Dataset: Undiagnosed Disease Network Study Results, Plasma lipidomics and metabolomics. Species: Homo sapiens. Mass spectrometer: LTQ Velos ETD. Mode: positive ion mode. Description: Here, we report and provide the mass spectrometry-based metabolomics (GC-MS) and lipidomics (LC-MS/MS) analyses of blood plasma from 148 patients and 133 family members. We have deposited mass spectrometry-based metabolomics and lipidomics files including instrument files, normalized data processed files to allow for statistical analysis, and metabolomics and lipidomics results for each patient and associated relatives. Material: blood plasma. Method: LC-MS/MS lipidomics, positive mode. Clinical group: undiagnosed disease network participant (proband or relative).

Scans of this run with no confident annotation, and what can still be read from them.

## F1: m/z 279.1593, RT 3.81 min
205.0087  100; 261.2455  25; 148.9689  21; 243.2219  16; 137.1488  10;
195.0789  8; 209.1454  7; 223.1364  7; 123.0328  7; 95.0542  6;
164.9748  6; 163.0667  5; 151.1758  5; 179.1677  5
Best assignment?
Composition C16H23O4+; not identified further. This scan alone may not settle the call. Much of the strong signal is not assigned to this ion.

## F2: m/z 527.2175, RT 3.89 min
227.0682  100 "C7H16O6P+"; 401.2089  91 "C20H34O6P+"; 127.0156  60 "C2H8O4P+"; 245.0940  52 "C11H18O4P+"; 241.0627  23 "C11H14O4P+";
189.0313  20 "C7H10O4P+"; 197.0577  17 "C6H14O5P+"; 179.0470  10 "C6H12O4P+"; 101.0596  4; 301.1564  3;
527.2170  3 "C22H41O10P2+ (precursor)"
What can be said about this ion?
Likely formula C22H40O10P2 ([M+H]+, ion C22H41O10P2+). (p = 0.81).
Candidates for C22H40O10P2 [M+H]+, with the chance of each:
  COP(=O)(OC)OCC(CO)(CO)COP(=O)(OC)Oc1ccc(C(C)(C)C)cc1C(C)(C)C (in silico) 14%
  other 86%

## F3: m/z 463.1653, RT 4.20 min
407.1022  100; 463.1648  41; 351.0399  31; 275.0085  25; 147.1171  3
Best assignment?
Ranked ion formulas (unconfirmed): C20H33O8P2+ 0.16. Losses from the precursor: C4H8 to 407.1022.

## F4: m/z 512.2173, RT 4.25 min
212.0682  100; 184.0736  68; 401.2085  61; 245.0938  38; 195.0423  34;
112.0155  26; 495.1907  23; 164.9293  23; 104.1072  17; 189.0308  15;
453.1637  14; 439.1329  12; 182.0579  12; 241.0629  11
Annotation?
Ranked ion formulas (unconfirmed): C21H40NO9P2+ 0.87. If C21H40NO9P2+: fragments: 495.1907 C21H37O9P2+, 401.2085 C20H34O6P+, 245.0938 C11H18O4P+, 241.0629 C11H14O4P+, 212.0682 C6H15NO5P+, 195.0423 C6H12O5P+, 189.0308 C7H10O4P+, 184.0736 C5H15NO4P+, 182.0579 C5H13NO4P+. Losses from the precursor: NH3 to 495.1907.

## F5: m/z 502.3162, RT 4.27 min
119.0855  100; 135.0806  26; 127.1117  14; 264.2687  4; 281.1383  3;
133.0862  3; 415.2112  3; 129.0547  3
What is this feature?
Ranked ion formulas (unconfirmed): C29H44NO6+ 0.85. If C29H44NO6+: main product ions: 135.0806 C9H11O+, 127.1117 C8H15O+, 119.0855 C9H11+.

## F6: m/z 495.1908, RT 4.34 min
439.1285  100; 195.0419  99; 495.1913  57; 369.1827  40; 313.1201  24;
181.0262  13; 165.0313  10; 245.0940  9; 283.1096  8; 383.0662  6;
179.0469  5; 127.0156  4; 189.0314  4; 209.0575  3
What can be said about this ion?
Ranked ion formulas (unconfirmed): C21H37O9P2+ 0.77. Top candidate: [M+H]+ of C21H36O9P2. If C21H37O9P2+: fragments: 439.1285 C17H29O9P2+, 383.0662 C13H21O9P2+, 369.1827 C19H30O5P+, 313.1201 C15H22O5P+, 283.1096 C14H20O4P+, 245.0940 C11H18O4P+, 195.0419 C6H12O5P+, 181.0262 C5H10O5P+, 179.0469 C6H12O4P+, 165.0313 C5H10O4P+, 127.0156 C2H8O4P+. Losses from the precursor: C4H8 to 439.1285.

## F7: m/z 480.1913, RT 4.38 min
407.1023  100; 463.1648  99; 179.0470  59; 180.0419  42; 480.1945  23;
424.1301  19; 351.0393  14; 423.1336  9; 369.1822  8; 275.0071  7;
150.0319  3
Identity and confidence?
Losses from the precursor: NH3 to 463.1648, C4H8 to 424.1301.

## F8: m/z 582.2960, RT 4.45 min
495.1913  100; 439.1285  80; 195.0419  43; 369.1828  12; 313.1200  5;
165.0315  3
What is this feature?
Ranked ion formulas (unconfirmed): C26H50NO9P2+ 0.23.

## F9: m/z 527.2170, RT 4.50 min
227.0682  100 "C7H16O6P+"; 401.2089  89 "C20H34O6P+"; 127.0156  63 "C2H8O4P+"; 245.0939  51 "C11H18O4P+"; 241.0627  23 "C11H14O4P+";
189.0313  20 "C7H10O4P+"; 197.0576  19 "C6H14O5P+"; 179.0469  10 "C6H12O4P+"; 101.0597  4 "C5H9O2+"; 301.1564  3;
527.2173  3 "C22H41O10P2+ (precursor)"
What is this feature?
Likely formula C22H40O10P2 ([M+H]+, ion C22H41O10P2+). (p = 0.81).
Candidates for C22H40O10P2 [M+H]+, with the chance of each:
  COP(=O)(OC)OCC(CO)(CO)COP(=O)(OC)Oc1ccc(C(C)(C)C)cc1C(C)(C)C (in silico) 14%
  other 86%

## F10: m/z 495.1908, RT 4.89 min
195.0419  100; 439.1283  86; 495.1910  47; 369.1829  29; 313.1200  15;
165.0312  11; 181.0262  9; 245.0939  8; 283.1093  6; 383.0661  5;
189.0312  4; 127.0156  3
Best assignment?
Ranked ion formulas (unconfirmed): C21H37O9P2+ 0.81. Top candidate: [M+H]+ of C21H36O9P2. If C21H37O9P2+: assigned ions: 439.1283 C17H29O9P2+, 383.0661 C13H21O9P2+, 369.1829 C19H30O5P+, 313.1200 C15H22O5P+, 283.1093 C14H20O4P+, 245.0939 C11H18O4P+, 195.0419 C6H12O5P+, 181.0262 C5H10O5P+, 165.0312 C5H10O4P+. Losses from the precursor: C4H8 to 439.1283.

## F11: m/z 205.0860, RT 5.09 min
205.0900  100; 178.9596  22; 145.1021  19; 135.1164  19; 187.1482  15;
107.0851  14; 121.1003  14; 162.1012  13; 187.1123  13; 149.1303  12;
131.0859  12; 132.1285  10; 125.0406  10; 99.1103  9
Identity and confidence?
Best ion formula, uncertain: C12H13O3+. This scan alone may not settle the call.

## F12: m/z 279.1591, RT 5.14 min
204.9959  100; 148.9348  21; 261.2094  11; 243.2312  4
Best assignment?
Composition C16H23O4+; not identified further. This scan alone may not settle the call. Much of the strong signal is not assigned to this ion.

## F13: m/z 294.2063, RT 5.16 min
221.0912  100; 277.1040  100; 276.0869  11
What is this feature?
Best ion formula, uncertain: C17H28NO3+. Much of the strong signal is not assigned to this ion.

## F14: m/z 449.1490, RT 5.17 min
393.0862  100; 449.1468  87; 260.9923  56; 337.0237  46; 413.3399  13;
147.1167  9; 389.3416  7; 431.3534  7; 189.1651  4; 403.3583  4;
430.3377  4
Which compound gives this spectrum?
Ranked ion formulas (unconfirmed): C20H25N4O6S+ 0.15. Losses from the precursor: C4H8 to 393.0862. Fragments with one fitting formula: 147.1167 C11H15+.

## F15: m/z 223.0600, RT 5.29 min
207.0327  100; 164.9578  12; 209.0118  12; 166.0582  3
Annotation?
Reads as siloxane background ion. (p = 0.95)

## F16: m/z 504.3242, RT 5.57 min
375.1717  100 "C21H28O4P+"; 431.2347  65 "C25H36O4P+ loss of C4H11N"; 487.2968  21 "C29H44O4P+ loss of NH3"; 319.1099  7 "C17H20O4P+"; 343.1293  3
Identity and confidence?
Best ion formula, uncertain: C29H47NO4P+. (p = 0.59).
Candidates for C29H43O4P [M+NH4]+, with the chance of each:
  CC(C)(C)c1cc2c(c(C(C)(C)C)c1)OP(=O)(O)Oc1c(cc(C(C)(C)C)cc1C(C)(C)C)C2 47%
  other 53%

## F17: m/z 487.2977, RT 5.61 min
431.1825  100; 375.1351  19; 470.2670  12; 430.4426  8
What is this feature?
Best ion formula, uncertain: C29H44O4P+. This scan alone may not settle the call. Much of the strong signal is not assigned to this ion.

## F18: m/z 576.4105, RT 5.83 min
277.2164  100 "C18H29O2+"; 133.0861  96 "C6H13O3+"; 233.1903  50 "C16H25O+"; 165.0912  40 "C10H13O2+"; 177.1124  29 "C8H17O4+";
121.0649  25 "C8H9O+"; 209.1176  18 "C12H17O3+"; 447.2592  15 "C22H39O9+"; 147.0807  14 "C10H11O+"; 321.2428  10;
559.3846  9 "C30H55O9+ loss of NH3"; 259.2059  7 "C18H27O+"; 191.1069  7 "C12H15O2+"; 221.1387  6 "C10H21O5+"
Which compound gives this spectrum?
[M+NH4]+ of C30H54O9; best candidate, uncertain: Anapoe-X-114, CC(C)(C)CC(C)(C)c1ccc(OCCOCCOCCOCCOCCOCCOCCOCCO)cc1. Likely class: Benzene and substituted derivatives. (p = 0.61).
Candidates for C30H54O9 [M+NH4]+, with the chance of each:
  Anapoe-X-114, CC(C)(C)CC(C)(C)c1ccc(OCCOCCOCCOCCOCCOCCOCCOCCO)cc1 61%
  other 39%

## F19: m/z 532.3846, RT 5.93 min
133.0862  100; 277.2166  97 "C18H29O2+ from *CCOCCOc1ccc(C(C)(C)CC(C)(C)C)cc1"; 165.0913  56 "C10H13O2+"; 233.1904  50 "C16H25O+ from *CCOc1ccc(C(C)(C)CC(C)(C)C)cc1"; 403.2331  37 "C20H35O8+ from *c1ccc(OCCOCCOCCOCCOCCOCCOCCO)cc1";
121.0650  33 "C8H9O+"; 177.1125  32; 209.1176  28 "C12H17O3+"; 515.3587  15 "C28H51O8+ loss of NH3"; 147.0807  15 "C10H11O+";
321.2430  13; 315.1805  8 "C16H27O6+"; 359.2069  6 "C18H31O7+"; 191.1072  6 "C12H15O2+"
Identity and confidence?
Likely CC(C)(C)CC(C)(C)c1ccc(OCCOCCOCCOCCOCCOCCOCCO)cc1 (C28H50O8, [M+NH4]+). Likely class: Benzene and substituted derivatives. (p = 0.74).
Candidates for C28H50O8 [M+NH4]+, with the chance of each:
  CC(C)(C)CC(C)(C)c1ccc(OCCOCCOCCOCCOCCOCCOCCO)cc1 74%
  other 26%

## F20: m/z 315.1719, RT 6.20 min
259.1095  100 "C12H20O4P+ loss of C4H8"; 203.0470  56 "C8H12O4P+"
What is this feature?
Likely formula C16H27O4P ([M+H]+, ion C16H28O4P+). (p = 0.83)

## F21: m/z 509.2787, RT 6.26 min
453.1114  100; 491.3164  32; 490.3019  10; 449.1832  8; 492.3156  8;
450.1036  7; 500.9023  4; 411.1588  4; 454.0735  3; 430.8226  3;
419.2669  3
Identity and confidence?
Best ion formula, uncertain: C29H43NaO4P+. Another ion of the same compound would help confirm this.

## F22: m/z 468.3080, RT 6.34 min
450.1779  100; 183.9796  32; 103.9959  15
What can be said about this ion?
Composition C22H47NO7P+; not identified further. This scan alone may not settle the call. Much of the strong signal is not assigned to this ion.

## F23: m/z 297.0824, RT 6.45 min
281.0511  100 "C11H9F3N2NaO2+ loss of CH4"; 156.1748  62; 227.1761  11; 279.2318  6; 182.1526  4;
140.1185  3
What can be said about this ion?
[M+Na]+ of C12H13F3N2O2; best candidate, uncertain: Fluzinamide, CNC(=O)N1CC(Oc2cccc(C(F)(F)F)c2)C1. (p = 0.62).
Candidates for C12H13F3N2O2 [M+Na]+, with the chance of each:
  Fluzinamide, CNC(=O)N1CC(Oc2cccc(C(F)(F)F)c2)C1 62%
  other 38%

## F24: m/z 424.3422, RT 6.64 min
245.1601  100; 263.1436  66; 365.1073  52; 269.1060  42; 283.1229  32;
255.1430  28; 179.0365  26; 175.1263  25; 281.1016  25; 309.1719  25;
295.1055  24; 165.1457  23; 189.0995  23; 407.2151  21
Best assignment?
Best ion formula, uncertain: C25H46NO4+. This scan alone may not settle the call. Much of the strong signal is not assigned to this ion.

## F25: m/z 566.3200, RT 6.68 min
507.2485  100 "C25H41NaO7P+ loss of C3H9N"; 104.1069  38 "C5H14NO+"; 566.3223  16 "C28H50NNaO7P+ (precursor)"; 146.9821  4
What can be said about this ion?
Probably LPC 20:4, C28H50NO7P, as [M+Na]+. (p = 0.89)

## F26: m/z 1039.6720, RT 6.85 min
184.0736  100 "C5H15NO4P+"; 520.3407  98; 104.1070  58 "C5H14NO+"; 502.3300  19; 521.3434  11;
125.0000  3; 258.1106  3
Identity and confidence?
Best ion formula, uncertain: C52H101N2O14P2+. Likely class: Glycerophospholipids. (p = 0.84)

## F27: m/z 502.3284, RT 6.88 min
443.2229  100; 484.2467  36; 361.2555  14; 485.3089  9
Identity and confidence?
Best ion formula, uncertain: C26H49NO6P+. This scan alone may not settle the call.

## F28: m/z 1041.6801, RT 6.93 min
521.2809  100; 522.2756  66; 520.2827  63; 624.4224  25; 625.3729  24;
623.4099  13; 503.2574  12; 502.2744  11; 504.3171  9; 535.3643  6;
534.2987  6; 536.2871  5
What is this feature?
Best ion formula, uncertain: C52H101N2O14P2+. What was isolated is the M+2 isotope of that ion.

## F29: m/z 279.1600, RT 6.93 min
149.0234  100 "C8H5O3+"; 184.0735  15 "C9H12O4+•"; 240.0995  15; 104.1069  11; 95.0853  5 "C7H11+";
112.9910  4; 109.1015  4
Identity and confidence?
Likely formula C16H22O4 ([M+H]+, ion C16H23O4+). Likely class: Benzene and substituted derivatives. This scan alone may not settle the call. (p = 0.86).
Candidates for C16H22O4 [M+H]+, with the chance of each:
  Diisobutyl phthalate, CC(C)COC(=O)c1ccccc1C(=O)OCC(C)C 26%
  Octyl hydrogen phthalate, CCCCCCCCOC(=O)c1ccccc1C(=O)O 5%
  Dibutyl phthalate, CCCCOC(=O)c1ccccc1C(=O)OCCCC 5%
  other 64%
